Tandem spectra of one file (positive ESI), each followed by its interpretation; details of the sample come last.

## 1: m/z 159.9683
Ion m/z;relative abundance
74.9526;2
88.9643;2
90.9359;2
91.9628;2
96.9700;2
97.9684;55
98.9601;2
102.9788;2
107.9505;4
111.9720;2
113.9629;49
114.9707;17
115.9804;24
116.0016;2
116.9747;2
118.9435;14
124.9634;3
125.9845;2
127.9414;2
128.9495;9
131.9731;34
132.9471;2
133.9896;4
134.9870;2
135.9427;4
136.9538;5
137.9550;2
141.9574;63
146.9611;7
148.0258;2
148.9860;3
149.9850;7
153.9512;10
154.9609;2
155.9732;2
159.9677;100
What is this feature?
Reads as inorganic or metal-containing ion. It comes off at 14.9 min.

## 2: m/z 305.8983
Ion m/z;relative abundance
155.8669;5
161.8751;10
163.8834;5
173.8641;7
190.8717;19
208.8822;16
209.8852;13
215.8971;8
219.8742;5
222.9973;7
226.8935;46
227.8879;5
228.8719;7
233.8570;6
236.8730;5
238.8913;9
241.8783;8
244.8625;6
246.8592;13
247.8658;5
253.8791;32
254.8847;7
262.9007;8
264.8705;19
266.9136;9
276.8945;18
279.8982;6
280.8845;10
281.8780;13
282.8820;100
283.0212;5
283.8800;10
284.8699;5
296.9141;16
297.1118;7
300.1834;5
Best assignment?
Reads as inorganic or metal-containing ion. It comes off at 14.9 min.

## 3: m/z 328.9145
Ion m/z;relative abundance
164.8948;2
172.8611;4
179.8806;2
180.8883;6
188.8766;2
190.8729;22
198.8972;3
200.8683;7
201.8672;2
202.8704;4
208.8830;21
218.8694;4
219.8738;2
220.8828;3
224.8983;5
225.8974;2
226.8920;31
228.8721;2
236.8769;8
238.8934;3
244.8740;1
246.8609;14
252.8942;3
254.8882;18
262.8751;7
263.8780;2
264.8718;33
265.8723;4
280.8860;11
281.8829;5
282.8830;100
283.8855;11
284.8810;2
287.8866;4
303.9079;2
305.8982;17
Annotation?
Reads as inorganic or metal-containing ion. It comes off at 14.9 min.

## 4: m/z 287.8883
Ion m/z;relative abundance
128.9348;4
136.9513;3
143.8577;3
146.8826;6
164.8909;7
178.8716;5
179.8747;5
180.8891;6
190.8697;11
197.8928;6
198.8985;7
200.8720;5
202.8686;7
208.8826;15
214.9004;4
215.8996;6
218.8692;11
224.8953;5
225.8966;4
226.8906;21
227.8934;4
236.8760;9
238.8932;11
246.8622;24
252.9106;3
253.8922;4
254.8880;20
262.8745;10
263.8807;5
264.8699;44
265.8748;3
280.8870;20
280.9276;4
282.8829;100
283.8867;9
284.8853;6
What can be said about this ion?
Reads as inorganic or metal-containing ion. It comes off at 15.0 min.

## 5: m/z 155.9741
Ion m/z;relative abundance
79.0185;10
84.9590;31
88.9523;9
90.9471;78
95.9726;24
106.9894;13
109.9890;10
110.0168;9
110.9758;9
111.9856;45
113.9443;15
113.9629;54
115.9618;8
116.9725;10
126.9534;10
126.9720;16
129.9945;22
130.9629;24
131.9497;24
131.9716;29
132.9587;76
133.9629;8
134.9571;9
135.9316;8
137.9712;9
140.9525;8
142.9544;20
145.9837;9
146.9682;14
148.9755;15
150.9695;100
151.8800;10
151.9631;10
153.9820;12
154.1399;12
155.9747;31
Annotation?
Reads as inorganic or metal-containing ion. It comes off at 15.0 min.

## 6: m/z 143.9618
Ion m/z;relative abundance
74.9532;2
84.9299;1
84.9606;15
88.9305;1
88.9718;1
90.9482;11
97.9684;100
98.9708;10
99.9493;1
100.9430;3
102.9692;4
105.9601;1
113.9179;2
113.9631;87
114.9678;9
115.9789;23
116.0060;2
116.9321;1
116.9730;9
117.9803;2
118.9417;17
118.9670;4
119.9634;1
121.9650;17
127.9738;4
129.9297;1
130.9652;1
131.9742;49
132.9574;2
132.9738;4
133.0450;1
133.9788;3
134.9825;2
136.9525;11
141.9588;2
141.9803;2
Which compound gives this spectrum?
Reads as inorganic or metal-containing ion. It comes off at 15.0 min.

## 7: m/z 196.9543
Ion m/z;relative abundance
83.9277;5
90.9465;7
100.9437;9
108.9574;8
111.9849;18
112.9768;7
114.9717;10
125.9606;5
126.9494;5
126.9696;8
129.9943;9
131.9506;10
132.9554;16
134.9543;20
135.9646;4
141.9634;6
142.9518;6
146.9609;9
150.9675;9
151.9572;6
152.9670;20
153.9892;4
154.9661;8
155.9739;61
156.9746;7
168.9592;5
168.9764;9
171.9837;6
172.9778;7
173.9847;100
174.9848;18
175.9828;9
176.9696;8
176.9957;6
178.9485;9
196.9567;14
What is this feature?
Reads as inorganic or metal-containing ion. It comes off at 15.0 min.

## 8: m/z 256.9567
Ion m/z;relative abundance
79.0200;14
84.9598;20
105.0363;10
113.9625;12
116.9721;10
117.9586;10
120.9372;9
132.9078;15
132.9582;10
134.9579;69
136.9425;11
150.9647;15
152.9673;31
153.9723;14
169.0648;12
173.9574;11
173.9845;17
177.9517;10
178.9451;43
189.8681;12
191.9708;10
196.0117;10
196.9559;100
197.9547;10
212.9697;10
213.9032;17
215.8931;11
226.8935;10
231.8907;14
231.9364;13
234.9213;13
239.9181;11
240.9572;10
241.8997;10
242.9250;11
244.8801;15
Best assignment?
Reads as inorganic or metal-containing ion. It comes off at 15.0 min.

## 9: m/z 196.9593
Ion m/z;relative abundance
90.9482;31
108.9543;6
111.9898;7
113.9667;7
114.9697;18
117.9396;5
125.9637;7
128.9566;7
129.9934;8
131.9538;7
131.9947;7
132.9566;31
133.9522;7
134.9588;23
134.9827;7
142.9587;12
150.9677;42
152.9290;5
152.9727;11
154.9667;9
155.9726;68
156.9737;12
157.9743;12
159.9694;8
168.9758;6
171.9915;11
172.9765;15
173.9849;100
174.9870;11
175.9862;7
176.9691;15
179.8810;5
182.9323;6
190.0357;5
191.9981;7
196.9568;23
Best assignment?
Reads as inorganic or metal-containing ion. It comes off at 15.0 min.

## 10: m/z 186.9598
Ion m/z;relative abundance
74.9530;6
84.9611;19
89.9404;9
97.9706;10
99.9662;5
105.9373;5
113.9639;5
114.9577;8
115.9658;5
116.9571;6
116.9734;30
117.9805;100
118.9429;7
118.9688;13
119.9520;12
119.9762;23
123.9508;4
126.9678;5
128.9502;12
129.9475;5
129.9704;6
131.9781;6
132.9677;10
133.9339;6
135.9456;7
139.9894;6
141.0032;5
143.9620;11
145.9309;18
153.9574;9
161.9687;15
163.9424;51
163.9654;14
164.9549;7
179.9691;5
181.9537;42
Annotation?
Reads as inorganic or metal-containing ion. This scan alone may not settle the call. It comes off at 15.0 min.

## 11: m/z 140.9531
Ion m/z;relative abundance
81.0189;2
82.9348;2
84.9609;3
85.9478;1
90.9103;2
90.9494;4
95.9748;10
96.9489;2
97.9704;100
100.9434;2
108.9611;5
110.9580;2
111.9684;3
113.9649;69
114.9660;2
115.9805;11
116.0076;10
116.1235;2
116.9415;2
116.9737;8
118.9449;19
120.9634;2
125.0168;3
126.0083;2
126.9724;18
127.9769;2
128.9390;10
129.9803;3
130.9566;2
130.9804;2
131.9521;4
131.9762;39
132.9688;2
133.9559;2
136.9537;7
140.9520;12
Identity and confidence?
Reads as inorganic or metal-containing ion. It comes off at 15.0 min.

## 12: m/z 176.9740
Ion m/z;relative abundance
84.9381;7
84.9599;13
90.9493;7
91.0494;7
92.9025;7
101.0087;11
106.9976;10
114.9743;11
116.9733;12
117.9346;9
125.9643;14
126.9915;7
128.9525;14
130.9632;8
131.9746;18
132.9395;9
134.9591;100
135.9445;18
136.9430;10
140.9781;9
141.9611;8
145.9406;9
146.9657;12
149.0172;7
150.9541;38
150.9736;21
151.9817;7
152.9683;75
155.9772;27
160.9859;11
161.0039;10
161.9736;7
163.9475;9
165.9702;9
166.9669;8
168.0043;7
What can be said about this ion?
Reads as inorganic or metal-containing ion. It comes off at 15.0 min.

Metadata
Organism or sample type: Mus musculus
MS platform: maXis
Preparation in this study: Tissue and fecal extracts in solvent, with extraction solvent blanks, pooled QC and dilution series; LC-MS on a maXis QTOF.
Dataset: CalTech murine model autism study
